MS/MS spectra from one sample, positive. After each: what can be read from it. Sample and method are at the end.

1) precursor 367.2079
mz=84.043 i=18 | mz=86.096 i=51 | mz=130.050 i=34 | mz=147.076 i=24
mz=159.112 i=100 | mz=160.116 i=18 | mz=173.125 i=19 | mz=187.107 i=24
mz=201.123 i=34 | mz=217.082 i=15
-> Fragments with one fitting formula: 147.076 C5H11N2O3+, 130.050 C5H8NO3+, 86.096 C5H12N+. Commonly read as 86.096 (leucine or isoleucine immonium), though other structures fit. Candidate ion formulas, none certain: C15H31N2O8+ 0.20. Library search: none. Observed at 2.5 min.

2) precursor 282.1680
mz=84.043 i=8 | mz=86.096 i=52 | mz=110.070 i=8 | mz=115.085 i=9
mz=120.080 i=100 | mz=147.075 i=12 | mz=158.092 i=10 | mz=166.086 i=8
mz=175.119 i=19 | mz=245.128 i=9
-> Fragments with one fitting formula: 120.080 C8H10N+, 110.070 C5H8N3+, 86.096 C5H12N+. Commonly read as 120.080 (phenylalanine immonium), 86.096 (leucine or isoleucine immonium), though other structures fit. Formula: undetermined. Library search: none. Observed at 2.3 min.

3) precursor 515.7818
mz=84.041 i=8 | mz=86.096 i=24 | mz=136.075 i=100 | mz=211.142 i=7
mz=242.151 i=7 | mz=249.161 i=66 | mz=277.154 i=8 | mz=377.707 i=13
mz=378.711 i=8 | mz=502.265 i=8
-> Fragments with one fitting formula: 136.075 C8H10NO+, 86.096 C5H12N+. Commonly read as 136.075 (tyrosine immonium), 86.096 (leucine or isoleucine immonium), though other structures fit. Formula: undetermined. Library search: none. Observed at 3.3 min.

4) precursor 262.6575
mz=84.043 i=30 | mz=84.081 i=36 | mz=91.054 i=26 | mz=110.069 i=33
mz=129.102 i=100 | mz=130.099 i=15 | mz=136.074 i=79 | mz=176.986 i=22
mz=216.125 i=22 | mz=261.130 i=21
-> Formula: undetermined. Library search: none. Observed at 1.5 min.

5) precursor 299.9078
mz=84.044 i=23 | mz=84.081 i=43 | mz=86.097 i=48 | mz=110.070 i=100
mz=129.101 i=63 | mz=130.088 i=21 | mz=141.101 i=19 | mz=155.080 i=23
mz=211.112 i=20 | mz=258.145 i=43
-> Fragments with one fitting formula: 86.097 C5H12N+, 84.081 C5H10N+, 84.044 C4H6NO+. Commonly read as 86.097 (leucine or isoleucine immonium), 84.081 (lysine or pipecolate immonium), 84.044 (glutamate or glutamine fragment), though other structures fit. Formula: undetermined. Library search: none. Observed at 2.2 min.

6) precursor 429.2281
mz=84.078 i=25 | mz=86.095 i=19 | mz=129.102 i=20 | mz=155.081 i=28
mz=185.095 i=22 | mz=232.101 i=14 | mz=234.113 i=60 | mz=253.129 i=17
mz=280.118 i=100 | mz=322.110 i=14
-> Formula: undetermined. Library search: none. Observed at 1.7 min.

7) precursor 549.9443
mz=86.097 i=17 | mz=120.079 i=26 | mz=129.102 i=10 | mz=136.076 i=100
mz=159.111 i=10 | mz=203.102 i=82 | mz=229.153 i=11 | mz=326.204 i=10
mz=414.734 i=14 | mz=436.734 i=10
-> Fragments with one fitting formula: 136.076 C8H10NO+, 86.097 C5H12N+. Commonly read as 136.076 (tyrosine immonium), 86.097 (leucine or isoleucine immonium), though other structures fit. Formula: undetermined. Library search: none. Observed at 2.7 min.

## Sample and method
Species: Cutibacterium acnes
MS platform: maXis
Strain: Propionibacterium acnes HL078PA1
Time: 72 h anaerobic incubation
Medium: fecal culture medium with bile salts
Method: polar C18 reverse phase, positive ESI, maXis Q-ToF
Extract: methanol
Material: bacterial culture
Data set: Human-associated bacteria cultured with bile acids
